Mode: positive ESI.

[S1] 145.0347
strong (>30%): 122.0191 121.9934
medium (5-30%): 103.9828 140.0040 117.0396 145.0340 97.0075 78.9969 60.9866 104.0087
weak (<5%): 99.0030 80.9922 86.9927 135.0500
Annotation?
Reads as magnesium adduct ion (MgC5H8NONa+). Confidence 0.55. RT = 88 s

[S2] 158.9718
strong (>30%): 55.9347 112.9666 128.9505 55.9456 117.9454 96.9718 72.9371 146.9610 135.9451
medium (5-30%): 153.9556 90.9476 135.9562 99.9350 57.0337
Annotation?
Likely inorganic or metal-containing ion. Confidence 0.80. RT = 88 s

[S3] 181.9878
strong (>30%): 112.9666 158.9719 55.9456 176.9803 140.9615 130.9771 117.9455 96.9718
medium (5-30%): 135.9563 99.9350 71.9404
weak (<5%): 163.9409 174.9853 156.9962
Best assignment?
Likely inorganic or metal-containing ion. Confidence 0.80. RT = 89 s

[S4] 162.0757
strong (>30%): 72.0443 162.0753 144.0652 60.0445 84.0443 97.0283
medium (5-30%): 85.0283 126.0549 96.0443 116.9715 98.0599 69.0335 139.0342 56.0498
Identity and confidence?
Tentatively 2-amino-3,4,5,6-tetrahydroxyhexanal, NC(C=O)C(O)C(O)C(O)CO or a related isomer (C6H13NO5, [M+H-H2O]+). Class: Organooxygen compounds. Confidence 0.58. RT = 98 s.
Peak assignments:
56.0498 = C3H6N+
60.0445 = C2H6NO+
69.0335 = C4H5O+ loss of C2H7NO3
72.0443 = C3H6NO+ loss of C3H6O3
84.0443 = C4H6NO+ loss of C2H6O3
85.0283 = C4H5O2+ loss of C2H7NO2
96.0443 = C5H6NO+ loss of CH6O3
97.0283 = C5H5O2+ loss of CH7NO2
98.0599 = C5H8NO+ loss of CH2O2 + H2O
126.0549 = C6H8NO2+ loss of 2 H2O
144.0652 = C6H10NO3+ loss of H2O
162.0753 = C6H12NO4+ (precursor)
Possible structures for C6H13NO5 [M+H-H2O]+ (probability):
30% Glucosamine, NC1C(O)OC(CO)C(O)C1O
16% 2-amino-3,4,5,6-tetrahydroxyhexanal, NC(C=O)C(O)C(O)C(O)CO
6% 3-amino-3-deoxy-glucopyranose, NC1C(O)C(O)OC(CO)C1O
6% 4-amino-2,3,5,6-tetrahydroxyhexanal, NC(C(O)CO)C(O)C(O)C=O
4% 4-deoxy-4-amino-beta-glucose, NC1C(CO)OC(O)C(O)C1O
38% other

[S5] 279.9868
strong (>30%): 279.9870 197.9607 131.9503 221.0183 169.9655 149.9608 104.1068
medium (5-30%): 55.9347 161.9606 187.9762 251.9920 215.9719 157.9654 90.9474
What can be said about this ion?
Likely inorganic or metal-containing ion. Confidence 0.65. RT = 102 s

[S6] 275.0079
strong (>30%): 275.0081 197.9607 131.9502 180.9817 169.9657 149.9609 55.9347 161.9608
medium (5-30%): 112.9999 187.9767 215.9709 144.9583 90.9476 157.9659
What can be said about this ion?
Likely inorganic or metal-containing ion. Confidence 0.65. RT = 102 s

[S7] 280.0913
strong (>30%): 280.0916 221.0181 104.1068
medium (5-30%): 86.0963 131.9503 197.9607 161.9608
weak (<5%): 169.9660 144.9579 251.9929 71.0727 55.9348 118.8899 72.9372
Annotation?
Likely Glycero-3-phosphocholine, C[N+](C)(C)CCOP(=O)([O-])OCC(O)CO (C8H20NO6P, [M+Na]+). Class: Glycerophospholipids. Another ion of the same compound would help confirm this. Confidence 0.85. RT = 103 s.
Peak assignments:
86.0963 = C5H12N+
104.1068 = C5H14NO+ choline
221.0181 = C5H11NaO6P+ loss of C3H9N
280.0916 = C8H20NNaO6P+ (precursor)

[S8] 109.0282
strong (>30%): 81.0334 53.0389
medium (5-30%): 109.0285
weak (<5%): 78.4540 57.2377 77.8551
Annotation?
Composition C6H5O2+; not identified further. Confidence 0.99. RT = 104 s.
Peak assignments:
53.0389 = C4H5+ loss of C2O2
81.0334 = C5H5O+ loss of CO
109.0285 = C6H5O2+ (precursor)

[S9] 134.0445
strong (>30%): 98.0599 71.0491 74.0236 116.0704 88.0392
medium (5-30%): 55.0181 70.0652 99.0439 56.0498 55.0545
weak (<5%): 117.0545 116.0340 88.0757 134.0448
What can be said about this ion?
[M+H]+ of C4H7NO4: Aspartic acid, NC(CC(=O)O)C(=O)O. RT = 104 s

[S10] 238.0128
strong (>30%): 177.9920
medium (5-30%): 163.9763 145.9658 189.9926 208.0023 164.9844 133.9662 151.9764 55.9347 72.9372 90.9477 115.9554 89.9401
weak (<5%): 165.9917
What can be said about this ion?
Likely inorganic or metal-containing ion. Confidence 0.80. RT = 111 s

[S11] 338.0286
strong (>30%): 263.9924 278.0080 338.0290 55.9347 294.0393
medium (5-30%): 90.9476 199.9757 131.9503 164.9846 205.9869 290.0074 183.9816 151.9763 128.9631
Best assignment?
Likely inorganic or metal-containing ion. Confidence 0.65. RT = 113 s

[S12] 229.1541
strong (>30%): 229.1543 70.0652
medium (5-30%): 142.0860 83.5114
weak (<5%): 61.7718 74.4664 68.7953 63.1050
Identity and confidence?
Tentative composition C11H21N2O3+. Class: Carboxylic acids and derivatives. Confidence 0.78. RT = 118 s.
Peak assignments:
70.0652 = C4H8N+
142.0860 = C7H12NO2+ loss of C4H9NO
229.1543 = C11H21N2O3+ (precursor)

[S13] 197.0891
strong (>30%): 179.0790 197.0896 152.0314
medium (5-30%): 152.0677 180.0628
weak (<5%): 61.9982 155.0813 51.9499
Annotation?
[M+Na]+ of C7H14N2O3; best candidate, uncertain: Theanine, CCNC(=O)CCC(N)C(=O)O. Class: Carboxylic acids and derivatives. Confidence 0.68. RT = 158 s.
Peak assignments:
152.0314 = C5H7NNaO3+ loss of C2H7N
152.0677 = C6H11NNaO2+ loss of CH3NO
155.0813 = C7H11N2O2+ loss of H3NaO
179.0790 = C7H12N2NaO2+ loss of H2O
180.0628 = C7H11NNaO3+ loss of NH3
197.0896 = C7H14N2NaO3+ (precursor)
Possible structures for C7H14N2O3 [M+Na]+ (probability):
68% Theanine, CCNC(=O)CCC(N)C(=O)O
32% other

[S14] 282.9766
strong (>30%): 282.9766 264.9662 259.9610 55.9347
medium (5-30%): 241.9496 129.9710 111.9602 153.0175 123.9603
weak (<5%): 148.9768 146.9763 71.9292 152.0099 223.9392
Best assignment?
Likely inorganic or metal-containing ion. Confidence 0.80. RT = 262 s

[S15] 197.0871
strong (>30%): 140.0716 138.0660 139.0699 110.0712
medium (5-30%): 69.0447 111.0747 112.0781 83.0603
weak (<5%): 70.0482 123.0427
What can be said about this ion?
Fragments with one fitting formula: 110.0712 C5H8N3+, 83.0603 C4H7N2+, 69.0447 C3H5N2+. Possible markers: 110.0712 (histidine immonium). RT = 424 s

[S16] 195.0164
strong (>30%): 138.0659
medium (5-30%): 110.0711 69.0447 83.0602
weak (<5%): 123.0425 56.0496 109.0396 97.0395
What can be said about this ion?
Fragments with one fitting formula: 83.0602 C4H7N2+, 69.0447 C3H5N2+. RT = 425 s

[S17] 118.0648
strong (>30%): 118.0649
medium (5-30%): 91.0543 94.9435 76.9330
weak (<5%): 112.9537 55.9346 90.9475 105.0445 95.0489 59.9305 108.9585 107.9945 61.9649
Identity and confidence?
Composition C8H8N+; not identified further. A better scan would help confirm this. RT = 439 s

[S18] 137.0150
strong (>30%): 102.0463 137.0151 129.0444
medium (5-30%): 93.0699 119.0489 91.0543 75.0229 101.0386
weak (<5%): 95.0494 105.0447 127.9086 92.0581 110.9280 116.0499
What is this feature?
Tentative composition C8H6Cl+. Confidence 0.50. RT = 440 s.
Peak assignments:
101.0386 = C8H5+ loss of HCl
102.0463 = C8H6+•
137.0151 = C8H6Cl+ (precursor)

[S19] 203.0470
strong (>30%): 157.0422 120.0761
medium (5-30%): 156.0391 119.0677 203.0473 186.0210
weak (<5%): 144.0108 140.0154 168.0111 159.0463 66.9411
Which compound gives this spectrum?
Reads as iron adduct ion (FeC6H15N2O2+). Confidence 0.87. RT = 440 s

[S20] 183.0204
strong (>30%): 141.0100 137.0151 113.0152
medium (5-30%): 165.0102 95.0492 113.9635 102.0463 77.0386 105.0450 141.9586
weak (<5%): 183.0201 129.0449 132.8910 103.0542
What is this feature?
C9H8ClO2+; most likely C9H7ClO2 as [M+H]+. No structure assigned. Confidence 0.72. RT = 440 s.
Peak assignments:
77.0386 = C6H5+
95.0492 = C6H7O+ loss of C3HClO
102.0463 = C8H6+•
103.0542 = C8H7+ loss of CHClO2
113.0152 = C6H6Cl+ loss of C3H2O2
137.0151 = C8H6Cl+ loss of CH2O2
141.0100 = C7H6ClO+ loss of C2H2O
165.0102 = C9H6ClO+ loss of H2O
183.0201 = C9H8ClO2+ (precursor)

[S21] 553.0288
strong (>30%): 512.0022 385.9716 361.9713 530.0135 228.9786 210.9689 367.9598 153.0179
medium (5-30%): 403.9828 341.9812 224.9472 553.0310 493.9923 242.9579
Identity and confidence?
Likely inorganic or metal-containing ion. Confidence 0.80. RT = 476 s

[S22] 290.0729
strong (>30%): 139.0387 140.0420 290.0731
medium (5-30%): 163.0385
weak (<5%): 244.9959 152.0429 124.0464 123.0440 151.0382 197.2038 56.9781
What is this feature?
C15H13O6+; most likely C15H12O6 as [M+H]+. No structure assigned. The selected precursor is its M+1 isotope peak. Confidence 0.93. RT = 476 s

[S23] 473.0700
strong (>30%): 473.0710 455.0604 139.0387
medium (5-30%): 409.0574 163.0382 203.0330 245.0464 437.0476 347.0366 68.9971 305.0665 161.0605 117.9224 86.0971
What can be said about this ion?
Neutral losses: H2O to 455.0604. Fragments with one fitting formula: 139.0387 C7H7O3+. RT = 478 s

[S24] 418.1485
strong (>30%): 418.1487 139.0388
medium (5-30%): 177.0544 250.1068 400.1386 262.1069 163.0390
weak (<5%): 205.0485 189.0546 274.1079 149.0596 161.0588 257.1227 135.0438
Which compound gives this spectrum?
Likely CCN1C(=O)CCC1c1c(O)cc(O)c2c1OC(c1cc(O)c(O)c(O)c1)C(O)C2 or a close isomer (C21H23NO8, [M+H]+). Confidence 0.88. RT = 522 s.
Peak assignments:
135.0438 = C8H7O2+
139.0388 = C7H7O3+
149.0596 = C9H9O2+
161.0588 = C10H9O2+
163.0390 = C9H7O3+
177.0544 = C10H9O3+
189.0546 = C11H9O3+
205.0485 = C11H9O4+
250.1068 = C13H16NO4+
262.1069 = C14H16NO4+
400.1386 = C21H22NO7+ loss of H2O
418.1487 = C21H24NO8+ (precursor)
Possible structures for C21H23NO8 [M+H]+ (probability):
36% CCN1C(=O)CCC1c1c(O)cc(O)c2c1OC(c1cc(O)c(O)c(O)c1)C(O)C2
64% other

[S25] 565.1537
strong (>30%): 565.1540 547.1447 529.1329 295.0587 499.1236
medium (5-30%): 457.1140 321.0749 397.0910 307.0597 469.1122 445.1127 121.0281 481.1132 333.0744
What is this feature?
Likely Schaftoside, O=c1cc(-c2ccc(O)cc2)oc2c(C3OCC(O)C(O)C3O)c(O)c(C3OC(CO)C(O)C(O)C3O)c(O)c12 or a close isomer (C26H28O14, [M+H]+). Class: Flavonoids. Confidence 0.86. RT = 534 s.
Peak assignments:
121.0281 = C7H5O2+
295.0587 = C17H11O5+
307.0597 = C18H11O5+
321.0749 = C19H13O5+
397.0910 = C21H17O8+
445.1127 = C22H21O10+
469.1122 = C24H21O10+ loss of C2H8O4
481.1132 = C25H21O10+ loss of CH8O4
499.1236 = C25H23O11+ loss of CH6O3
529.1329 = C26H25O12+ loss of 2 H2O
547.1447 = C26H27O13+ loss of H2O
565.1540 = C26H29O14+ (precursor)
Possible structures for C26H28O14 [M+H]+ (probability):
28% Schaftoside, O=c1cc(-c2ccc(O)cc2)oc2c(C3OCC(O)C(O)C3O)c(O)c(C3OC(CO)C(O)C(O)C3O)c(O)c12
17% Isoschaftoside, O=c1cc(-c2ccc(O)cc2)oc2c(C3OC(CO)C(O)C(O)C3O)c(O)c(C3OCC(O)C(O)C3O)c(O)c12
11% O=c1c(C2OCC(O)C(O)C2O)c(-c2ccc(O)cc2)oc2cc(O)c(C3OC(CO)C(O)C(O)C3O)c(O)c12
7% O=c1c(C2OCC(O)C(O)C2O)c(-c2ccc(O)cc2)oc2c(C3OC(CO)C(O)C(O)C3O)c(O)cc(O)c12
5% O=c1c(C2OC(CO)C(O)C2O)c(-c2ccc(O)cc2)oc2c(C3OC(CO)C(O)C(O)C3O)c(O)cc(O)c12
32% other

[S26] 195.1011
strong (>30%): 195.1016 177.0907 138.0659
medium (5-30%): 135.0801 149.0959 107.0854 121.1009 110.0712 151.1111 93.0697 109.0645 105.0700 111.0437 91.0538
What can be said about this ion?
C11H15O3+; most likely C11H14O3 as [M+H]+. No structure assigned. Confidence 0.88. RT = 852 s.
Peak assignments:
91.0538 = C7H7+
93.0697 = C7H9+
105.0700 = C8H9+ loss of C3H6O3
107.0854 = C8H11+ loss of C3H4O3
109.0645 = C7H9O+ loss of C4H6O2
111.0437 = C6H7O2+ loss of C5H8O
121.1009 = C9H13+ loss of C2H2O3
135.0801 = C9H11O+ loss of C2H4O2
149.0959 = C10H13O+ loss of CH2O2
151.1111 = C10H15O+ loss of CO2
177.0907 = C11H13O2+ loss of H2O
195.1016 = C11H15O3+ (precursor)
Possible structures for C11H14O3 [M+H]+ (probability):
26% Dehydrololiolide, (R)-, CC1(C)CC(=O)CC2(C)OC(=O)C=C12
74% other

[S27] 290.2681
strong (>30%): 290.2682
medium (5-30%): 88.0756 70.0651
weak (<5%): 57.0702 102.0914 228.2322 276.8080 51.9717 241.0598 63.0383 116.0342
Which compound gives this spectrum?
Tentatively 2-[decyl-[2-(2-hydroxyethoxy)ethyl]amino]ethanol, CCCCCCCCCCN(CCO)CCOCCO or a related isomer (C16H35NO3, [M+H]+). Class: Organonitrogen compounds. Confidence 0.64. RT = 999 s.
Peak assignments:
57.0702 = C4H9+
70.0651 = C4H8N+
88.0756 = C4H10NO+
102.0914 = C5H12NO+
228.2322 = C14H30NO+ loss of C2H6O2
290.2682 = C16H36NO3+ (precursor)
Possible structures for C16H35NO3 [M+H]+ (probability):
64% 2-[decyl-[2-(2-hydroxyethoxy)ethyl]amino]ethanol, CCCCCCCCCCN(CCO)CCOCCO
36% other

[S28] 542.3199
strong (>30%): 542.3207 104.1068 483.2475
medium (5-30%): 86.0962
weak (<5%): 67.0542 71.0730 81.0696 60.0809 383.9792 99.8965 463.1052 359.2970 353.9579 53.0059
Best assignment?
C26H50NNaO7P+; most likely C26H50NO7P as [M+Na]+. No structure assigned. Class: Glycerophospholipids. Confidence 0.95. RT = 1113 s.
Peak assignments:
67.0542 = C5H7+
81.0696 = C6H9+
86.0962 = C5H12N+
104.1068 = C5H14NO+
483.2475 = C23H41NaO7P+ loss of C3H9N
542.3207 = C26H50NNaO7P+ (precursor)

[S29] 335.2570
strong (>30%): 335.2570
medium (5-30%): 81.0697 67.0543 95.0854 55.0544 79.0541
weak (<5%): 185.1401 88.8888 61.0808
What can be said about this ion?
Tentative composition C21H35O3+. Confidence 0.82. RT = 1115 s.
Peak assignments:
55.0544 = C4H7+
67.0543 = C5H7+
79.0541 = C6H7+
81.0697 = C6H9+
95.0854 = C7H11+
335.2570 = C21H35O3+ (precursor)
Possible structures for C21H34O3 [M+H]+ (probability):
11% 3-[(Z)-hexadec-7-enyl]-4-methylfuran-2,5-dione, CCCCCCCCC=CCCCCCCC1=C(C)C(=O)OC1=O
89% other

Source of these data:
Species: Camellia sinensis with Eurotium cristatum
Sample: medium: 17% initial moisture; setting: 25 C fermentation temperature
Title: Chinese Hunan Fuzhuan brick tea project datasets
Tags: dark tea, solid fermentation, Fuzhuan brick tea
